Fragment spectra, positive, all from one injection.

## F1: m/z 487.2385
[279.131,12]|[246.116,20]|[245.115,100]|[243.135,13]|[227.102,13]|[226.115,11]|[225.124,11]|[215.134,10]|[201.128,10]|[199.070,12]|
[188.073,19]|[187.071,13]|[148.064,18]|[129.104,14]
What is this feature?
Low-mass fragments fit 129.104 C6H13N2O+. RT 163 s.

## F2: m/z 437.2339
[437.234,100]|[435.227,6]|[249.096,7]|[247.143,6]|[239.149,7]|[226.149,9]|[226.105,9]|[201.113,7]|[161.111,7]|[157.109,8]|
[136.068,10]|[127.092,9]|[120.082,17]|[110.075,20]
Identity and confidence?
Low-mass fragments fit 120.082 C8H10N+. Commonly read as 120.082 (phenylalanine immonium), though other structures fit. RT 172 s.

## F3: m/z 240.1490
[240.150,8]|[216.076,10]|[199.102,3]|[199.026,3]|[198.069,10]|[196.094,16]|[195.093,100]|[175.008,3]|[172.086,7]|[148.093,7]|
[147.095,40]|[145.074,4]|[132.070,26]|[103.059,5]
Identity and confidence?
Precursor loses C2H7N to 195.093. Tentative formulas, best first: C14H23ClN+ 0.35. RT 201 s.

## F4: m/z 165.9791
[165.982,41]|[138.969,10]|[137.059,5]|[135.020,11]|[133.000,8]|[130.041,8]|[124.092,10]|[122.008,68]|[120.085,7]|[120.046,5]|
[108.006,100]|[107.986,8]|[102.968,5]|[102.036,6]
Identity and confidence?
Ion formula probably C7H4NS2+. Another ion of the same compound would help confirm this. Much of the strong signal is not assigned to this ion. RT 229 s.

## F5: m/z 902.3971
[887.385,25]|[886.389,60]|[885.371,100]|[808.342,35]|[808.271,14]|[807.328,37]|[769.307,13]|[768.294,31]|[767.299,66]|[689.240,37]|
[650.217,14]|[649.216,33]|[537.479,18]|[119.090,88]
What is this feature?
Precursor loses NH3 to 885.371. RT 499 s.

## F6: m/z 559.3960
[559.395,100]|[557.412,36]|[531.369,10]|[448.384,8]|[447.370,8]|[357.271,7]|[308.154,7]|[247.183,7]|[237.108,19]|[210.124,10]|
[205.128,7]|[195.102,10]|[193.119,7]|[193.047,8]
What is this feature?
Precursor loses C2H4 to 531.369. RT 568 s.

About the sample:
Species: Bacillus subtilis
Mass spectrometer: maXis
Genotype: morphotype T
Strain: EA-CB0015
Title: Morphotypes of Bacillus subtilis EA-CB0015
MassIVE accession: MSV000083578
